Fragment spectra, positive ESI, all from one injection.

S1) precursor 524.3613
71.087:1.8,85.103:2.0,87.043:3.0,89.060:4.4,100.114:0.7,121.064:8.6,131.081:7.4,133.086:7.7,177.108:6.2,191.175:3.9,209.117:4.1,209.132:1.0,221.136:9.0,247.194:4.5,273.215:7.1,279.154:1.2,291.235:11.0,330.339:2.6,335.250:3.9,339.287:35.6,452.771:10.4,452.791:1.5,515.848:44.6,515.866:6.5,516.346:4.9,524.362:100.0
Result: Low-mass fragments fit 131.081 C5H11N2O2+, 89.060 C4H9O2+. Observed at 1.1 min.

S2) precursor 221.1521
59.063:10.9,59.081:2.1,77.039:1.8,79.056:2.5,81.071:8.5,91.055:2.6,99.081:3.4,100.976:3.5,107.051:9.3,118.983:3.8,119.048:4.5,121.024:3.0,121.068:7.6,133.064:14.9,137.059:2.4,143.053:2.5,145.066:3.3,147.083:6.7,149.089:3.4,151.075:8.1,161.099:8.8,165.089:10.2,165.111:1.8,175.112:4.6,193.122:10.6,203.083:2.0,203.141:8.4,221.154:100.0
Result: Ion formula C14H21O2+; adduct and structure open. Observed at 1.2 min.

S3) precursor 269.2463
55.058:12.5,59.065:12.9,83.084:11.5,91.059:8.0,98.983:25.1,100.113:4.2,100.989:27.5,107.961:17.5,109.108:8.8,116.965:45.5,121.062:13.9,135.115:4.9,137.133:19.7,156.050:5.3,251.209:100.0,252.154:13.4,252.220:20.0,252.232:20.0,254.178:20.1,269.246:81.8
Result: Precursor loses NH3 to 252.220. Low-mass fragments fit 137.133 C10H17+. Observed at 1.2 min.

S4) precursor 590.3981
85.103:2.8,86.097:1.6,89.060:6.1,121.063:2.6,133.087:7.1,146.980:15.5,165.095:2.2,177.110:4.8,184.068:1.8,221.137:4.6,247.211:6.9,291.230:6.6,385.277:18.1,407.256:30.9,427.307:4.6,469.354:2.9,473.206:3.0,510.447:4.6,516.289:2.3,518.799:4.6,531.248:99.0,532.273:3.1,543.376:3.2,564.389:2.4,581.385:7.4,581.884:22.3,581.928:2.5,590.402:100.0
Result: Low-mass fragments fit 133.087 C6H13O3+, 89.060 C4H9O2+. Observed at 1.2 min.

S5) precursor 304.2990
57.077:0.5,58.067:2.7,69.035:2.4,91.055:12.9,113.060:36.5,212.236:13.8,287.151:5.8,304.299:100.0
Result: Ion formula C21H38N+; adduct and structure open. Observed at 1.2 min.

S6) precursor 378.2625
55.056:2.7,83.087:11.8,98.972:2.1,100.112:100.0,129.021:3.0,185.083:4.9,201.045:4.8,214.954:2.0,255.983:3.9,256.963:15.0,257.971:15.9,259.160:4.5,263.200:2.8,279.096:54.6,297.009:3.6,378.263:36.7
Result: Ion C22H36NO4+, likely [M+H]+ of C22H35NO4; structure open. Class: Benzene and substituted derivatives. This scan alone may not settle the call. Observed at 1.2 min.
Annotated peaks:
  100.112 C6H14N+
  378.263 precursor

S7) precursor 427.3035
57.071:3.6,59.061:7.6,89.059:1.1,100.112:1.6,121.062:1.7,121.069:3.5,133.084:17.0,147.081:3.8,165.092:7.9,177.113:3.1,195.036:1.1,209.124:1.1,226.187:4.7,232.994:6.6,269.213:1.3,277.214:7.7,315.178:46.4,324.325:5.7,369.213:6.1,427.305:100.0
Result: Ion formula C24H43O6+; adduct and structure open. This scan alone may not settle the call. Observed at 1.2 min.

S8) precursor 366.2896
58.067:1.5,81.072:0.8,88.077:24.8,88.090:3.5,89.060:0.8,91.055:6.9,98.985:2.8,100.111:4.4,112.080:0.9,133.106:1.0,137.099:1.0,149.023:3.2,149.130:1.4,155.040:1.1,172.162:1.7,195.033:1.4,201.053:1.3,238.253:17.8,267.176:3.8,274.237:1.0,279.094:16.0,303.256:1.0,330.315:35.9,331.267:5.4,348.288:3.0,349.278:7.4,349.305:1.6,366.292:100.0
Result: Precursor loses HCl to 330.315. Low-mass fragments fit 100.111 C6H14N+, 91.055 C7H7+, 88.077 C4H10NO+. Observed at 1.2 min.

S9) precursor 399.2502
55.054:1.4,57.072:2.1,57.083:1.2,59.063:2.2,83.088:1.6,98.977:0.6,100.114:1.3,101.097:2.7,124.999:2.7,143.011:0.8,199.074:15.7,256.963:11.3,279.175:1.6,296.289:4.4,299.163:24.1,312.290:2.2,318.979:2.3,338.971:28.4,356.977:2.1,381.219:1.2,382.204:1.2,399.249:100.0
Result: Tri(butoxyethyl)phosphate, CCCCOCCOP(=O)(OCCOCCCC)OCCOCCCC; C18H39O7P, [M+H]+. No standard was run. Observed at 1.2 min.

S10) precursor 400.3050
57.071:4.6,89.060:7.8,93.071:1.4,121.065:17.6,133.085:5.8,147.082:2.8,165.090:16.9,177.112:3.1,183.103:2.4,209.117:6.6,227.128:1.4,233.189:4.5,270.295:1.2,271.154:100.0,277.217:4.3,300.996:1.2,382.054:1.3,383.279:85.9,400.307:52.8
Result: Tentatively Triton X-45(n=4), CC(C)(C)CC(C)(C)c1ccc(OCCOCCOCCOCCO)cc1 (C22H38O5, [M+NH4]+). Class: Benzene and substituted derivatives. Observed at 1.2 min.
Possible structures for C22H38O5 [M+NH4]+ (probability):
  0.69 Triton X-45(n=4), CC(C)(C)CC(C)(C)c1ccc(OCCOCCOCCOCCO)cc1
  0.03 CCCCCC(C)(C)c1ccc(OCCOCCOCCOCCO)cc1
  0.28 not listed
Annotated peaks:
  121.065 C8H9O+
  165.090 C10H13O2+
  209.117 C12H17O3+ (C10H25NO2 lost)
  271.154 C14H23O5+ (C8H19N lost)
  383.279 C22H39O5+ (NH3 lost)
  400.307 precursor

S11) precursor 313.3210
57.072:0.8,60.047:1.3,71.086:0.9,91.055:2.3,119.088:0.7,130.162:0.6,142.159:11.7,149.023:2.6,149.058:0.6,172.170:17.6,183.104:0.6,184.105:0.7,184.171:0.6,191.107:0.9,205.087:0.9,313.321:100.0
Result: Ion C19H41N2O+, likely [M+H]+ of C19H40N2O; structure open. Class: Carboxylic acids and derivatives. Observed at 1.3 min.
Annotated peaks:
  71.086 C5H11+
  91.055 C7H7+
  142.159 C9H20N+ (C10H21NO lost)
  172.170 C10H22NO+ (C9H19N lost)
  313.321 precursor

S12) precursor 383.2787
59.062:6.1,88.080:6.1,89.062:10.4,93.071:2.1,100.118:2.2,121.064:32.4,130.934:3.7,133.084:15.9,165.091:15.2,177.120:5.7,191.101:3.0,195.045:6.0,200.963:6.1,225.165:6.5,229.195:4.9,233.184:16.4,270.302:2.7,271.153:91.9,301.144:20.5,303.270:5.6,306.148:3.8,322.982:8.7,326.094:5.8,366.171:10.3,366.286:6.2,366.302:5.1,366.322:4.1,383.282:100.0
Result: Ion C22H39O5+, likely [M+H]+ of C22H38O5; structure open. Observed at 1.3 min.
Annotated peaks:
  165.091 C10H13O2+
  271.153 C14H23O5+ (C8H16 lost)
  303.270 C21H35O+ (CH4O4 lost)
  383.282 precursor

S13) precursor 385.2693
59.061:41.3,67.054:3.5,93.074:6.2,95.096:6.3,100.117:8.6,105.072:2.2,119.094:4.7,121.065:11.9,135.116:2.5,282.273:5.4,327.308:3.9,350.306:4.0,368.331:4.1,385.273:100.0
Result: Low-mass fragments fit 135.116 C10H15+, 121.065 C8H9O+, 67.054 C5H7+, 59.061 C2H7N2+. Formula candidates: C20H37N2O5+ 0.11. Observed at 1.3 min.

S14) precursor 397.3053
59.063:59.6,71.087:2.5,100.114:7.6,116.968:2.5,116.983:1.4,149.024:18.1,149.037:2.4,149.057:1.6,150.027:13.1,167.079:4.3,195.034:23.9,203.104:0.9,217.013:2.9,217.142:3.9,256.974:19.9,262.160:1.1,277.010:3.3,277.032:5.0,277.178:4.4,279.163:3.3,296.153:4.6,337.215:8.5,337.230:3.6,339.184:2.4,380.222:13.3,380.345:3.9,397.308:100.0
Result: Ion formula C22H41N2O4+; adduct and structure open. Another ion of the same compound would help confirm this. Observed at 1.3 min.

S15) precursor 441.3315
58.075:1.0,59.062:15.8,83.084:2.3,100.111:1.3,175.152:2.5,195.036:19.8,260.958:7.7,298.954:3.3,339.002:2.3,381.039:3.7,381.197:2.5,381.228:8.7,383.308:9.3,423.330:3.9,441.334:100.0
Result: Ion formula C24H45N2O5+; adduct and structure open. Another ion of the same compound would help confirm this. Observed at 1.3 min.

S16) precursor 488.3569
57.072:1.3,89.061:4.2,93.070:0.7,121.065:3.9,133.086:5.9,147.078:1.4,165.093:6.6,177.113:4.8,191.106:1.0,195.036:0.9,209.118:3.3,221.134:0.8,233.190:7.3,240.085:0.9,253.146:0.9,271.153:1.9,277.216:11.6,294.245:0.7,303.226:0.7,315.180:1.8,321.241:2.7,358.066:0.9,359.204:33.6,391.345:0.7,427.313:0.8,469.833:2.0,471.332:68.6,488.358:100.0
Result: [M+NH4]+ of C26H46O7, probably CC(C)(C)CC(C)(C)c1ccc(OCCOCCOCCOCCOCCOCCO)cc1. Class: Benzene and substituted derivatives. Observed at 1.3 min.
Possible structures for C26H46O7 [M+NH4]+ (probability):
  0.78 CC(C)(C)CC(C)(C)c1ccc(OCCOCCOCCOCCOCCOCCO)cc1
  0.22 not listed
Annotated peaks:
  121.065 C8H9O+
  209.118 C12H17O3+
  233.190 C16H25O+ (*CCOc1ccc(C(C)(C)CC(C)(C)C)cc1)
  471.332 C26H47O7+ (NH3 lost)
  488.358 precursor

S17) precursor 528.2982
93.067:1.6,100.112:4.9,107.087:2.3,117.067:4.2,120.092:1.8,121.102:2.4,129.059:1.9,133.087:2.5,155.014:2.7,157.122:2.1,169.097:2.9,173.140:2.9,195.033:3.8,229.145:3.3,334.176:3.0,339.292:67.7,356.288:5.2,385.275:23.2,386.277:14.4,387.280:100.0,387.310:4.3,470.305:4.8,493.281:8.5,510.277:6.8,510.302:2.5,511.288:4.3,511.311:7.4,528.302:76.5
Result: Tentatively the lipid LPE 22:6 (C27H44NO7P, [M+H]+). What was isolated is the M+2 isotope of that ion. Observed at 1.3 min.

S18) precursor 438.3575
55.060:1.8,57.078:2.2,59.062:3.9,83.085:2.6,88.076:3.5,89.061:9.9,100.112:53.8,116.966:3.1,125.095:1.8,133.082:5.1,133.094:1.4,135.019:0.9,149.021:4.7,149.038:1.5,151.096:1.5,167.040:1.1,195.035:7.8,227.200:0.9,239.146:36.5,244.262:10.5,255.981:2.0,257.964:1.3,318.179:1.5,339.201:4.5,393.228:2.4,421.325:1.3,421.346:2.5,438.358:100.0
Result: Low-mass fragments fit 100.112 C6H14N+, 88.076 C4H10NO+. Observed at 1.3 min.

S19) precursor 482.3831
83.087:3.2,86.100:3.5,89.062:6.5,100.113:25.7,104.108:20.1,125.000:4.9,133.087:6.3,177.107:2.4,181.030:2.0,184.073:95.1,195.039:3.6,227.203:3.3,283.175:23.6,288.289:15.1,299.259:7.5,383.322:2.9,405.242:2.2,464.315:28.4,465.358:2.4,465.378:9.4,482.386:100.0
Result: Low-mass fragments fit 104.108 C5H14NO+, 100.113 C6H14N+. Observed at 1.3 min.

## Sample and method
Source: Homo sapiens
Method: positive mode QTOF
Strain: Huh-7
Material: cultured liver cells
Dataset: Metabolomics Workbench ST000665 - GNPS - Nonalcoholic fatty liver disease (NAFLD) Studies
